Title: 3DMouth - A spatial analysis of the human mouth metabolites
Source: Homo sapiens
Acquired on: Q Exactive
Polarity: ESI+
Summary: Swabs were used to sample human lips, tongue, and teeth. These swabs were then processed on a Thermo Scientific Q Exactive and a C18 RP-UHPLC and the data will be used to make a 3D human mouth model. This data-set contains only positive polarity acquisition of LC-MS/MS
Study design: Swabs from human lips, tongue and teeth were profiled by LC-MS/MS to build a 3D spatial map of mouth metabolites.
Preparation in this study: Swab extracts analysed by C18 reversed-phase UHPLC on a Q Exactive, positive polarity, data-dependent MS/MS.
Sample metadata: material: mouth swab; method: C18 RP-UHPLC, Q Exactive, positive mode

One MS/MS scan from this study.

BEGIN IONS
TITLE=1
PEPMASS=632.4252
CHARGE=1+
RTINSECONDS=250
85.065 12 C5H9O+
87.045 19 C4H7O2+
89.060 15 C4H9O2+
103.076 58 C5H11O2+
111.044 8 C6H7O2+
129.091 20 C7H13O2+
133.086 8 C6H13O3+
147.102 29 C7H15O3+
149.071 21
155.070 25
173.081 18 C8H13O4+
173.117 9 C9H17O3+
193.097 13
200.237 100 C13H30N+
201.241 14
217.107 33 C10H17O5+
219.076 9
471.233 12
END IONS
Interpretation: Best ion formula, uncertain: C29H62NO13+. A better scan would help confirm this.
